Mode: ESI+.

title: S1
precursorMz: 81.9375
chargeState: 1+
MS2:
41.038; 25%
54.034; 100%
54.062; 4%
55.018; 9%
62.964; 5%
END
No confident match or formula. Eluted at 357 s.

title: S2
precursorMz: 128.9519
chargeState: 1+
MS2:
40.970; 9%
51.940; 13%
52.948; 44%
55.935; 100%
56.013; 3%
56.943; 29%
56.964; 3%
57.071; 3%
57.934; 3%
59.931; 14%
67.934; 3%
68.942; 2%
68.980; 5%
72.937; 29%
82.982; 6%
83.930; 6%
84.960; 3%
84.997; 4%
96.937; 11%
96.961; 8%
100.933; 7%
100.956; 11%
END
Reads as inorganic or metal-containing ion. Eluted at 360 s.

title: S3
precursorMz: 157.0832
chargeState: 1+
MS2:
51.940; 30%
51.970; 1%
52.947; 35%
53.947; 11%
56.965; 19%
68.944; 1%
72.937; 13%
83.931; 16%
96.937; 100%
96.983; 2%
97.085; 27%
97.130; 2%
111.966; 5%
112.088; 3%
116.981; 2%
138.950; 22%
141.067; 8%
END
Reads as inorganic or metal-containing ion. Eluted at 363 s.

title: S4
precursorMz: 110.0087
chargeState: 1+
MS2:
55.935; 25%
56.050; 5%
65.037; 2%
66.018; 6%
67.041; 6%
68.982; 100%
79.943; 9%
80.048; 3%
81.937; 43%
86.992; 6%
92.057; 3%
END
Reads as inorganic or metal-containing ion. Eluted at 370 s.

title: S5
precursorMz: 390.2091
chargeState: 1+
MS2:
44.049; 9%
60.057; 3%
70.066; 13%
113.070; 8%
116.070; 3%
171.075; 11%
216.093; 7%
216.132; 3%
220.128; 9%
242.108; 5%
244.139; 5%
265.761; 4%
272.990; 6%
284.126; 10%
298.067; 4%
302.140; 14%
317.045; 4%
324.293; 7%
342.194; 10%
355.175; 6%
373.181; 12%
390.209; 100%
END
Neutral losses: NH3 to 373.181. Small ions: 116.070 C5H10NO2+, 113.070 C5H9N2O+, 70.066 C4H8N+, 44.049 C2H6N+. Possible markers: 70.066 (proline immonium). Eluted at 372 s.

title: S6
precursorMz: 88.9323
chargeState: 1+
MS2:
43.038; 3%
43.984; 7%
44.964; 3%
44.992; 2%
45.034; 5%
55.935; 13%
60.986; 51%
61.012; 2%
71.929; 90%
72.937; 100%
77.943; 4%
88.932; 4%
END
Reads as inorganic or metal-containing ion. Eluted at 377 s.

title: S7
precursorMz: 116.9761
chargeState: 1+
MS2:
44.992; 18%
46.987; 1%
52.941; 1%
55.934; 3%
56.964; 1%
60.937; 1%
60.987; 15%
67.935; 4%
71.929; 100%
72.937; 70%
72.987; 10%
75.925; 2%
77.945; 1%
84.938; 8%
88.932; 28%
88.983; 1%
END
Reads as inorganic or metal-containing ion. Eluted at 385 s.

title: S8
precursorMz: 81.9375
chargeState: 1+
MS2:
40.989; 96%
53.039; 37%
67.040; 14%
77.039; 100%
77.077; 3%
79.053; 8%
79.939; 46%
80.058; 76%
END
Unassigned. Eluted at 388 s.

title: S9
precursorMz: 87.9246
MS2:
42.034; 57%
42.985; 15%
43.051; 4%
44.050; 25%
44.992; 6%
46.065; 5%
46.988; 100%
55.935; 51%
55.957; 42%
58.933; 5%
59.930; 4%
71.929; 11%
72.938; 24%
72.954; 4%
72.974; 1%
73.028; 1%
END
Reads as inorganic or metal-containing ion. Eluted at 389 s.

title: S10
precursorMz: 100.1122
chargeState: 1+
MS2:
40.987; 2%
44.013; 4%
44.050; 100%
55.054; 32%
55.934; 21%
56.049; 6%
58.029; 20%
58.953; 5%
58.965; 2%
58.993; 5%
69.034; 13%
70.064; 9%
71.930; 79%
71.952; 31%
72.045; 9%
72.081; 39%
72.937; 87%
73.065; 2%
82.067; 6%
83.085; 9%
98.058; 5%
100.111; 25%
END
Ion C6H14N+, likely [M+H]+ of C6H13N; structure open. Much of the strong signal is not assigned to this ion. Eluted at 389 s.

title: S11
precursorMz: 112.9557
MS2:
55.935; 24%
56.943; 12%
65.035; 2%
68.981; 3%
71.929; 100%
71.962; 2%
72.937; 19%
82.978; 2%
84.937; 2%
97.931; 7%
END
Reads as inorganic or metal-containing ion. Eluted at 393 s.

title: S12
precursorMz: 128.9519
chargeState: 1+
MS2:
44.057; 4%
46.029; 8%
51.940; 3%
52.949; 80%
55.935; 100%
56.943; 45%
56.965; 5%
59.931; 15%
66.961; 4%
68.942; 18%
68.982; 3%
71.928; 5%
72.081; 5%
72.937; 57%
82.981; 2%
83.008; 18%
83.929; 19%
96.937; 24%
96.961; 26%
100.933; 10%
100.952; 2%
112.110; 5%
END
Reads as inorganic or metal-containing ion. Eluted at 395 s.

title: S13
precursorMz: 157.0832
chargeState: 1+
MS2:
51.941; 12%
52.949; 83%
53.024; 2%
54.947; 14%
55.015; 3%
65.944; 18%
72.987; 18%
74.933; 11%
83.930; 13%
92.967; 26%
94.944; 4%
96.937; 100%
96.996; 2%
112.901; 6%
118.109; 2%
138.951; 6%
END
Reads as inorganic or metal-containing ion. Eluted at 396 s.

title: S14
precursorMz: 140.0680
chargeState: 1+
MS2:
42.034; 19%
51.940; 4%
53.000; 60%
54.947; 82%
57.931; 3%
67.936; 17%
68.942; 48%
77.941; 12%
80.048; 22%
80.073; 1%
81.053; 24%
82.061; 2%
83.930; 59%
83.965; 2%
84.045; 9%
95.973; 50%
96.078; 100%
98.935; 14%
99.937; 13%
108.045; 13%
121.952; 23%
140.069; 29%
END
Tentative composition C5H11NNaO2+. The call may need more than this one scan. Much of the strong signal is not assigned to this ion. Eluted at 398 s.

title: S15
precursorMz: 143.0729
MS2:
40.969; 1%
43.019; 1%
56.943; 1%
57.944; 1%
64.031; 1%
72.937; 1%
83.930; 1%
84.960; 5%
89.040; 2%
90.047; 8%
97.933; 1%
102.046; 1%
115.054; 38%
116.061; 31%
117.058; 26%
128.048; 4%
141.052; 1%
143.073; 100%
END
Neutral losses: HCN to 116.061. Small ions: 128.048 C9H6N+, 115.054 C9H7+. Eluted at 407 s.

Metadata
Organism: Homo sapiens
MS platform: 6545 Q-TOF LC/MS
Project: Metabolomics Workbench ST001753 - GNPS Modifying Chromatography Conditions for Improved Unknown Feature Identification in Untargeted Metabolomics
